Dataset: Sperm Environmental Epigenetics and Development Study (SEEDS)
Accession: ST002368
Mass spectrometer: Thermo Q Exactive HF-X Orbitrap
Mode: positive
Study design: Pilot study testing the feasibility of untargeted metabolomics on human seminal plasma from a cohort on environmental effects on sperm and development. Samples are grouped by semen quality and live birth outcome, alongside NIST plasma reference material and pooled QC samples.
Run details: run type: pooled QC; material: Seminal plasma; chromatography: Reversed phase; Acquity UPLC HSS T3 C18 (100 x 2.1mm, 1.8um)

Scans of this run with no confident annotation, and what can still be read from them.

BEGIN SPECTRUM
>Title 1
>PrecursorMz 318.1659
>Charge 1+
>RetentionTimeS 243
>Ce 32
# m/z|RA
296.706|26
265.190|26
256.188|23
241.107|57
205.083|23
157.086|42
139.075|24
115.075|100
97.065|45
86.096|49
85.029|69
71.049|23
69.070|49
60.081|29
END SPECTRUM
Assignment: Likely formula C13H23N3O6 ([M+H]+, ion C13H24N3O6+). Estimated probability 0.75. The spectrum may be mixed.
Peaks: m/z 241.107 C12H17O5+ loss of CH7N3O; m/z 205.083 C7H13N2O5+; m/z 157.086 C8H13O3+; m/z 139.075 C8H11O2+; m/z 115.075 C6H11O2+; m/z 97.065 C6H9O+; m/z 86.096 C5H12N+; m/z 85.029 C4H5O2+; m/z 71.049 C4H7O+; m/z 69.070 C5H9+; m/z 60.081 C3H10N+

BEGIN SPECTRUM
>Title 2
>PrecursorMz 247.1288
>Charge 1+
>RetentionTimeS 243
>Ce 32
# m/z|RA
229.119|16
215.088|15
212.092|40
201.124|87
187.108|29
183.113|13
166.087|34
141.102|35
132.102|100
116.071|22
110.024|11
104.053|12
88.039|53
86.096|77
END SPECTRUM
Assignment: Likely formula C10H18N2O5 ([M+H]+, ion C10H19N2O5+). Class: Carboxylic acids and derivatives. Estimated probability 0.97.
Structure candidates for C10H18N2O5 [M+H]+, most likely first: 30% aspartylleucine, CC(C)CC(NC(=O)C(N)CC(=O)O)C(=O)O; 23% Asp-Ile, CCC(C)C(NC(=O)C(N)CC(=O)O)C(=O)O; 47% none of these
Peaks: m/z 229.119 C10H17N2O4+ loss of H2O; m/z 212.092 C10H14NO4+ loss of H2O + NH3; m/z 201.124 C9H17N2O3+ loss of CH2O2; m/z 187.108 C8H15N2O3+ loss of C2H4O2; m/z 183.113 C9H15N2O2+ loss of CH2O2 + H2O; m/z 166.087 C9H12NO2+ loss of CH7NO3; m/z 141.102 C7H13N2O+; m/z 132.102 C6H14NO2+; m/z 116.071 C5H10NO2+; m/z 110.024 C5H4NO2+; m/z 88.039 C3H6NO2+; m/z 86.096 C5H12N+

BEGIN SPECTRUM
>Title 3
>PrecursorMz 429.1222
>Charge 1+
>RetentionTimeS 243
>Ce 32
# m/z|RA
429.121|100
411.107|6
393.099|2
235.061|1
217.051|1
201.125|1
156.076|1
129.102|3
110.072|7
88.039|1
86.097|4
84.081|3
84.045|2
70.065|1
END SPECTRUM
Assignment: Small ions: 156.076 C6H10N3O2+, 129.102 C6H13N2O+, 110.072 C5H8N3+, 88.039 C3H6NO2+, 86.097 C5H12N+, 84.081 C5H10N+, 84.045 C4H6NO+, 70.065 C4H8N+. Possible markers: 110.072 (histidine immonium), 86.097 (leucine or isoleucine immonium), 84.081 (lysine or pipecolate immonium). No formula scored well. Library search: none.

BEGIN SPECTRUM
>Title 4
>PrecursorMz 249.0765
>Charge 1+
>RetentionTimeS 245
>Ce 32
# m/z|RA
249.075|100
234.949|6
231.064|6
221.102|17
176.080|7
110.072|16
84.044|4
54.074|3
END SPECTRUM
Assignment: Small ions: 110.072 C5H8N3+, 84.044 C4H6NO+. Possible markers: 110.072 (histidine immonium), 84.044 (glutamate or glutamine fragment). No formula scored well. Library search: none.

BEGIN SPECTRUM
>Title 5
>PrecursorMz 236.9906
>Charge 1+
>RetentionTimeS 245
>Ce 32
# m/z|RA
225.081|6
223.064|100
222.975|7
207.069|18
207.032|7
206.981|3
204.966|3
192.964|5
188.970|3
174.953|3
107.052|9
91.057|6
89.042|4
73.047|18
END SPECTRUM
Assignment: Likely siloxane background ion. Estimated probability 0.95.

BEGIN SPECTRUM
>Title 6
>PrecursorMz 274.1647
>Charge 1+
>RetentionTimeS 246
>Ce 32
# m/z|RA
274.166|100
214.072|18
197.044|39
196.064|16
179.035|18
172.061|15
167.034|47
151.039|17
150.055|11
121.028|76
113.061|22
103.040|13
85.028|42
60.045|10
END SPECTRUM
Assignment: A weak lead: CAR 6:1;O, C13H23NO5, [M+H]+. A better scan would help confirm this. Estimated probability 0.54.
Peaks: m/z 274.166 precursor; m/z 172.061 C7H10NO4+; m/z 150.055 C8H8NO2+; m/z 121.028 C7H5O2+; m/z 113.061 C6H9O2+; m/z 103.040 C4H7O3+; m/z 85.028 C4H5O2+; m/z 60.045 C2H6NO+

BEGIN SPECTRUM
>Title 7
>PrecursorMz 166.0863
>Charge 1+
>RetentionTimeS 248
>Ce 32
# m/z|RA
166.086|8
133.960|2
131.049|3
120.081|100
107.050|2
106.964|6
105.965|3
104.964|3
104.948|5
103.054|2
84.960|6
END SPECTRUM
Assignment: Composition C9H12NO2+; not identified further. A better scan would help confirm this. Estimated probability 0.98.
Peaks: m/z 166.086 precursor; m/z 120.081 C8H10N+ loss of CH2O2

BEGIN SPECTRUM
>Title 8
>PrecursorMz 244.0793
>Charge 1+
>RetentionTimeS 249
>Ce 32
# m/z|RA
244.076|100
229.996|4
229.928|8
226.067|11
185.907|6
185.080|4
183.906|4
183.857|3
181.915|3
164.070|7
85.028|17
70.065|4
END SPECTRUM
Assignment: Small ions: 85.028 C4H5O2+, 70.065 C4H8N+. Possible markers: 70.065 (proline immonium). No formula scored well. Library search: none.

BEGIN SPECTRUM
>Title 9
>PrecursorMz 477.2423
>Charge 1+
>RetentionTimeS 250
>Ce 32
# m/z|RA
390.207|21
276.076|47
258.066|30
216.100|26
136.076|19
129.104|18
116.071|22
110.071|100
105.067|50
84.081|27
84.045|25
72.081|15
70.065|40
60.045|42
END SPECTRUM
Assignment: Small ions: 136.076 C8H10NO+, 116.071 C5H10NO2+, 110.071 C5H8N3+, 84.081 C5H10N+, 84.045 C4H6NO+, 72.081 C4H10N+, 70.065 C4H8N+, 60.045 C2H6NO+. Possible markers: 136.076 (tyrosine immonium), 110.071 (histidine immonium), 84.081 (lysine or pipecolate immonium). No formula scored well. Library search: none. The spectrum may be mixed.

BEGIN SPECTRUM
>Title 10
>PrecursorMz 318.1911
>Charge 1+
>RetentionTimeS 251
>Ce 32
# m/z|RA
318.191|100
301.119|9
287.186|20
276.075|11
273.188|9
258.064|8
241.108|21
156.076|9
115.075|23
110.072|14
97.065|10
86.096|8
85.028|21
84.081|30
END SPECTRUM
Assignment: A weak lead: CAR 8:1;O2, C15H27NO6, [M+H]+. The spectrum may be mixed.

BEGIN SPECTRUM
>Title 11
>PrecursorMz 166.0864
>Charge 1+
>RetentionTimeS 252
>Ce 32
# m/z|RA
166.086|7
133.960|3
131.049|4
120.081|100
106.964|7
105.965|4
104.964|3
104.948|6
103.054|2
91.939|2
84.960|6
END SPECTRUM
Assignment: Likely formula C9H11NO2 ([M+H]+, ion C9H12NO2+). A better scan would help confirm this. Estimated probability 0.93.
Peaks: m/z 166.086 precursor; m/z 131.049 C9H7O+ loss of H2O + NH3; m/z 120.081 C8H10N+ loss of CH2O2

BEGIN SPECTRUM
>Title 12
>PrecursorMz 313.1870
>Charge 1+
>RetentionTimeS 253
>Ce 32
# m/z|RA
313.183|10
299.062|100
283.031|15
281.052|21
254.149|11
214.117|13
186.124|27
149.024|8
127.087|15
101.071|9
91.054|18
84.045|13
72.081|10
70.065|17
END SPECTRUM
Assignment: Small ions: 101.071 C4H9N2O+, 91.054 C7H7+, 84.045 C4H6NO+, 72.081 C4H10N+, 70.065 C4H8N+. Possible markers: 91.054 (benzyl or tropylium), 70.065 (proline immonium). No formula scored well. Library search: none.

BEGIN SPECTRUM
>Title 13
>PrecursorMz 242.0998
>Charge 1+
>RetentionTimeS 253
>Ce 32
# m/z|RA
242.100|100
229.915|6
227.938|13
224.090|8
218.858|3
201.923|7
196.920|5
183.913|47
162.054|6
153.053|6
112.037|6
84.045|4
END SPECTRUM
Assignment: Composition C9H17NNaO5+; not identified further.

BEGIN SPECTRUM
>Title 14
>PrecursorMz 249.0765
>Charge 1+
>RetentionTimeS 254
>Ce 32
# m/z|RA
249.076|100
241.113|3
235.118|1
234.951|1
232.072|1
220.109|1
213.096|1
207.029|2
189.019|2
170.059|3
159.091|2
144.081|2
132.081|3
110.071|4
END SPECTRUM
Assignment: Neutral losses: C3H6 to 207.029. Small ions: 110.071 C5H8N3+. Possible markers: 110.071 (histidine immonium). No formula scored well. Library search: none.

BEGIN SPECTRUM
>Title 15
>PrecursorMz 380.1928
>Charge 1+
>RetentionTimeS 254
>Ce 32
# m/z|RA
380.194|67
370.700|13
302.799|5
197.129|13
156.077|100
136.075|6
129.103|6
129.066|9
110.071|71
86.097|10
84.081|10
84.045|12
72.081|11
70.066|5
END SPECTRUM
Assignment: Best ion formula, uncertain: C17H26N5O5+. Estimated probability 0.74.
Peaks: m/z 380.194 precursor; m/z 197.129 C10H17N2O2+; m/z 156.077 C6H10N3O2+; m/z 136.075 C8H10NO+; m/z 129.103 C6H13N2O+; m/z 129.066 C5H9N2O2+; m/z 110.071 C5H8N3+; m/z 86.097 C5H12N+; m/z 84.081 C5H10N+; m/z 84.045 C4H6NO+; m/z 72.081 C4H10N+; m/z 70.066 C4H8N+

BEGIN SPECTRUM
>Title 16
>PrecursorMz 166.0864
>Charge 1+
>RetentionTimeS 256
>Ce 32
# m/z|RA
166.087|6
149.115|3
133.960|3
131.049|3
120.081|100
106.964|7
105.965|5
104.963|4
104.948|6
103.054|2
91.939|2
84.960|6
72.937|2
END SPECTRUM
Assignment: Likely formula C9H11NO2 ([M+H]+, ion C9H12NO2+). A better scan would help confirm this. Estimated probability 0.93.
Peaks: m/z 166.087 precursor; m/z 120.081 C8H10N+ loss of CH2O2

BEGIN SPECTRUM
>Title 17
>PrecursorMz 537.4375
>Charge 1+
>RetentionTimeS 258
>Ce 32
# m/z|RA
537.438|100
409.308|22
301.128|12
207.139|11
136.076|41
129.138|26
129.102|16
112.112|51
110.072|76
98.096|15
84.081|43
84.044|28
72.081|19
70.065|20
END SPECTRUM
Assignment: Small ions: 136.076 C8H10NO+, 129.138 C7H17N2+, 129.102 C6H13N2O+, 112.112 C7H14N+, 110.072 C5H8N3+, 98.096 C6H12N+, 84.081 C5H10N+, 84.044 C4H6NO+, 72.081 C4H10N+, 70.065 C4H8N+. Possible markers: 136.076 (tyrosine immonium), 110.072 (histidine immonium), 84.081 (lysine or pipecolate immonium). Tentative formulas, best first: C30H57N4O4+ 0.15. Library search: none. The spectrum may be mixed.

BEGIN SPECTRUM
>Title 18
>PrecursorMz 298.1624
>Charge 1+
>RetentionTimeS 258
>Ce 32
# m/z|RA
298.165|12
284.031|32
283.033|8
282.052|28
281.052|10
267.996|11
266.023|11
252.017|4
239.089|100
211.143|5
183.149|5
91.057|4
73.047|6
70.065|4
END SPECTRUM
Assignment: Best ion formula, uncertain: C13H25NNaO5+. Estimated probability 0.51.
Peaks: m/z 298.165 precursor; m/z 239.089 C10H16NaO5+ loss of C3H9N; m/z 70.065 C4H8N+

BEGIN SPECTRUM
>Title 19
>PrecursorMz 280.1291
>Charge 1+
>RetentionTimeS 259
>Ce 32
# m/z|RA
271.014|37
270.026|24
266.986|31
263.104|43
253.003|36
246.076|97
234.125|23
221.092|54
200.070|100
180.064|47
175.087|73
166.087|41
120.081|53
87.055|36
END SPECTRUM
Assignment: Likely asparaginyl-phenylalanine, NC(=O)CC(N)C(=O)NC(Cc1ccccc1)C(=O)O or a close isomer (C13H17N3O4, [M+H]+). Estimated probability 0.88.
Structure candidates for C13H17N3O4 [M+H]+, most likely first: 47% asparaginyl-phenylalanine, NC(=O)CC(N)C(=O)NC(Cc1ccccc1)C(=O)O; 53% none of these
Peaks: m/z 263.104 C13H15N2O4+ loss of NH3; m/z 221.092 C11H13N2O3+ loss of C2H5NO; m/z 200.070 C12H10NO2+ loss of CH8N2O2; m/z 175.087 C10H11N2O+; m/z 166.087 C9H12NO2+; m/z 120.081 C8H10N+; m/z 87.055 C3H7N2O+

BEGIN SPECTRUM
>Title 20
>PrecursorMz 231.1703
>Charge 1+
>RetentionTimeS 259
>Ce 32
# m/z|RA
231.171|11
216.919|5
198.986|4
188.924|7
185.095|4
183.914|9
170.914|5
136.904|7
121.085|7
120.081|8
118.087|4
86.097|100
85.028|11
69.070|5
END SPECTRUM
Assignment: Best ion formula, uncertain: C11H23N2O3+. Class: Carboxylic acids and derivatives. A better scan would help confirm this. Estimated probability 0.82. The spectrum may be mixed.
Peaks: m/z 231.171 precursor; m/z 120.081 C8H10N+; m/z 86.097 C5H12N+; m/z 85.028 C4H5O2+; m/z 69.070 C5H9+

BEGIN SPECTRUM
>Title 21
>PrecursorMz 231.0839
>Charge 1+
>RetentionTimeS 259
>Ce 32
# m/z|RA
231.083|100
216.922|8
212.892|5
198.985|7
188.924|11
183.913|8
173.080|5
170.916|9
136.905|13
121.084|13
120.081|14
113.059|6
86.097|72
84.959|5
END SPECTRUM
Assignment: No formula scored well. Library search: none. The spectrum may be mixed.

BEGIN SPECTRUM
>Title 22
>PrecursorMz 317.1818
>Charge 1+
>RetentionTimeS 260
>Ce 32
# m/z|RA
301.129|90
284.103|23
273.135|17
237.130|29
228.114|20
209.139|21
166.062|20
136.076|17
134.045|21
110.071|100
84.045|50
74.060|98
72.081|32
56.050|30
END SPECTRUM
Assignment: Likely formula C13H24N4O5 ([M+H]+, ion C13H25N4O5+). A better scan would help confirm this. Estimated probability 0.92. The spectrum may be mixed.
Structure candidates for C13H24N4O5 [M+H]+, most likely first: 17% Asn-Ala-Leu, CC(C)CC(NC(=O)C(C)NC(=O)C(N)CC(N)=O)C(=O)O; 10% Asn-Ala-Ile, CCC(C)C(NC(=O)C(C)NC(=O)C(N)CC(N)=O)C(=O)O; 73% none of these
Peaks: m/z 228.114 C13H14N3O+ loss of H11NO4; m/z 209.139 C9H21O5+; m/z 166.062 C7H8N3O2+; m/z 136.076 C8H10NO+; m/z 134.045 C4H8NO4+; m/z 110.071 C5H8N3+; m/z 84.045 C4H6NO+; m/z 74.060 C3H8NO+; m/z 72.081 C4H10N+; m/z 56.050 C3H6N+

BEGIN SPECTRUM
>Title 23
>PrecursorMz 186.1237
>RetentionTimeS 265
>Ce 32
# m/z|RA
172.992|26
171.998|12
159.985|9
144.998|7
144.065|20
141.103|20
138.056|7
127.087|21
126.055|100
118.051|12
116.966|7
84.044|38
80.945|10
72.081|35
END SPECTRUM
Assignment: Best ion formula, uncertain: C8H16N3O2+. A better scan would help confirm this. Estimated probability 0.87.
Structure candidates for C8H17N3O3 [M+H-H2O]+, most likely first: 10% 2-amino-N-(2-hydroxy-2-methylpropyl)butanediamide, CC(C)(O)CNC(=O)C(N)CC(N)=O; 90% none of these
Peaks: m/z 141.103 C7H13N2O+ loss of CH3NO; m/z 127.087 C6H11N2O+ loss of C2H5NO; m/z 126.055 C6H8NO2+ loss of C2H8N2; m/z 84.044 C4H6NO+; m/z 72.081 C4H10N+

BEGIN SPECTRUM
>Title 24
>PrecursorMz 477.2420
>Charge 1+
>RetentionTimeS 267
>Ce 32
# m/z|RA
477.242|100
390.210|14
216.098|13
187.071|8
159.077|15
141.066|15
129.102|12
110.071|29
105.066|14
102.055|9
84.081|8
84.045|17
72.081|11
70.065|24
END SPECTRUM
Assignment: Small ions: 159.077 C6H11N2O3+, 141.066 C6H9N2O2+, 110.071 C5H8N3+, 105.066 C3H9N2O2+, 102.055 C4H8NO2+, 84.081 C5H10N+, 84.045 C4H6NO+, 72.081 C4H10N+, 70.065 C4H8N+. Possible markers: 110.071 (histidine immonium), 84.081 (lysine or pipecolate immonium), 84.045 (glutamate or glutamine fragment). Tentative formulas, best first: C17H33N8O8+ 0.12. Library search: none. The spectrum may be mixed.

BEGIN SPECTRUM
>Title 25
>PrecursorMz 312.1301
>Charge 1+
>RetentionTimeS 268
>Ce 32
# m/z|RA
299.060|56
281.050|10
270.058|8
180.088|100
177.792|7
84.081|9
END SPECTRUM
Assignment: Likely siloxane background ion. Estimated probability 0.95.

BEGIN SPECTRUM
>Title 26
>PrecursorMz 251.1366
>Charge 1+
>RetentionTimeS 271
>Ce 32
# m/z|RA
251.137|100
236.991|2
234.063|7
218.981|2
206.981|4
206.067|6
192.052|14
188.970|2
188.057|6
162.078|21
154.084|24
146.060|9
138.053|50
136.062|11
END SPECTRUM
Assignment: Likely formula C11H20N2O3 ([M+Na]+, ion C11H20N2NaO3+). Class: Carboxylic acids and derivatives. A better scan would help confirm this. Estimated probability 0.92.
Structure candidates for C11H20N2O3 [M+Na]+, most likely first: 9% Leucylproline, CC(C)CC(N)C(=O)N1CCCC1C(=O)O; 8% H-Ile-Pro-OH, CCC(C)C(N)C(=O)N1CCCC1C(=O)O; 6% Pro-ile, CCC(C)C(NC(=O)C1CCCN1)C(=O)O; 77% none of these
Peaks: m/z 251.137 precursor; m/z 154.084 C6H13NNaO2+ loss of C5H7NO; m/z 146.060 C9H8NO+; m/z 138.053 C5H9NNaO2+

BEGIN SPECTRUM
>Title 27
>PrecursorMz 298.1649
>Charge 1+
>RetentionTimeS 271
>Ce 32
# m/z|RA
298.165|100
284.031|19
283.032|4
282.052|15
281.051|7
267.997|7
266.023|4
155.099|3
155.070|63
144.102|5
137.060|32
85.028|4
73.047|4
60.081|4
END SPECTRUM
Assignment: Composition C15H24NO5+; not identified further. A better scan would help confirm this. Estimated probability 0.97.
Peaks: m/z 298.165 precursor; m/z 155.070 C8H11O3+; m/z 144.102 C7H14NO2+; m/z 137.060 C8H9O2+; m/z 85.028 C4H5O2+; m/z 60.081 C3H10N+

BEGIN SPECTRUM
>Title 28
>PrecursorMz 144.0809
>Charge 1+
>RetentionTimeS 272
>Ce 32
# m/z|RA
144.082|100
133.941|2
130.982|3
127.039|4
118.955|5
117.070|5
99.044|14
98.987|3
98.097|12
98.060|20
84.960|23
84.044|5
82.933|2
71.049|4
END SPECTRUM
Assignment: Composition C10H10N+; not identified further. A better scan would help confirm this. The spectrum may be mixed.

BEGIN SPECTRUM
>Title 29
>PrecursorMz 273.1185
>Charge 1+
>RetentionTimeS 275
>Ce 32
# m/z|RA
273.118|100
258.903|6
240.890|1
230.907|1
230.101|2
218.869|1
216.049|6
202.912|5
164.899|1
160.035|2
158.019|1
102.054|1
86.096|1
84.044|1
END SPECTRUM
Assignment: Small ions: 84.044 C4H6NO+. Possible markers: 84.044 (glutamate or glutamine fragment). No formula scored well. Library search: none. The spectrum may be mixed.
